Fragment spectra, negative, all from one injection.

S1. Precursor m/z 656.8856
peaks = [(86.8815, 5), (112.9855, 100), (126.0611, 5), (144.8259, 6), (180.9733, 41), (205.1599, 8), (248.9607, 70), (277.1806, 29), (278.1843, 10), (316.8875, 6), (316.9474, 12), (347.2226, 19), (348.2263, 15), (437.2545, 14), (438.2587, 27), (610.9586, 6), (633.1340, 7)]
Probably not a sample metabolite as such: salt cluster ion, C10H10O20Na9-. Confidence 0.64. The spectrum may be mixed. RT 5.3 min. Collision energy 30.

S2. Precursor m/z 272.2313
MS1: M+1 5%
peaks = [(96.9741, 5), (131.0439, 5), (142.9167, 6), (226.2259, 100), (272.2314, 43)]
Neutral losses: CH2O2 to 226.2259. Composition C16H31O3-; not identified further. What was isolated is the M+1 isotope of that ion. RT 5.3 min. Collision energy 30.

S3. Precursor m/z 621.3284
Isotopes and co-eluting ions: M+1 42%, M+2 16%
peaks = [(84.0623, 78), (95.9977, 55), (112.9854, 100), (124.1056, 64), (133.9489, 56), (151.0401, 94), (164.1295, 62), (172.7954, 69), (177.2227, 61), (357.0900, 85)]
Tentative composition C33H49O11-. This scan alone may not settle the call. Much of the strong signal is not assigned to this ion. RT 5.3 min. Collision energy 30.

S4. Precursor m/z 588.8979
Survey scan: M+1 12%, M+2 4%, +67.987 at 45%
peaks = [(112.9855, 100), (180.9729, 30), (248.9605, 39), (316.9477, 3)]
Likely inorganic or metal-containing ion. Confidence 0.80. RT 5.3 min. Collision energy 30.

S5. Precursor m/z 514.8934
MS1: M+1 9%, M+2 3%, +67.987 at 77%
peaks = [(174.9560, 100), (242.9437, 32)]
Likely inorganic or metal-containing ion. This scan alone may not settle the call. Confidence 0.78. RT 5.3 min. Collision energy 30.

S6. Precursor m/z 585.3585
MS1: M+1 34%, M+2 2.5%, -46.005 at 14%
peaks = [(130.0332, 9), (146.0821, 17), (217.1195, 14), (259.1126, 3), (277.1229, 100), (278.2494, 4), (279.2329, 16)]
Tentative composition C30H53N2O7S-. Confidence 0.63. RT 5.3 min. Collision energy 30.

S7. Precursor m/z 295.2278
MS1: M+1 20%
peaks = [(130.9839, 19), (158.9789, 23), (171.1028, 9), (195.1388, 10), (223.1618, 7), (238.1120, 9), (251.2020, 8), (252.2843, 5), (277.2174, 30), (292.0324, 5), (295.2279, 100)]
Neutral losses: H2O to 277.2174. Main product ions: 277.2174 C18H29O2-, 195.1388 C12H19O2-, 171.1028 C9H15O3-. Composition C18H31O3-; not identified further. Possibly formed in the source. RT 5.3 min. Collision energy 30.

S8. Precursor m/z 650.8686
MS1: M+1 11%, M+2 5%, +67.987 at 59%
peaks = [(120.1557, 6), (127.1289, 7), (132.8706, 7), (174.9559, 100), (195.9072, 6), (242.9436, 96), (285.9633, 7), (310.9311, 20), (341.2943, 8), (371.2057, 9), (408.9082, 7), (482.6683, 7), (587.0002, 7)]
Likely inorganic or metal-containing ion. This scan alone may not settle the call. Confidence 0.78. RT 5.3 min. Collision energy 30.

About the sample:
Species: Helicoverpa armigera
Instrument: Thermo Fusion Tribrid Orbitrap
Preparation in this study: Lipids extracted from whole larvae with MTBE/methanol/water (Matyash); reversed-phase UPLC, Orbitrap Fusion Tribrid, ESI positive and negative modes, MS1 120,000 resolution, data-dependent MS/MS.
Sample: time: mid response (12-24 h); medium: artificial diet; material: whole larvae; treatment: artificial diet (control); method: negative mode
Dataset: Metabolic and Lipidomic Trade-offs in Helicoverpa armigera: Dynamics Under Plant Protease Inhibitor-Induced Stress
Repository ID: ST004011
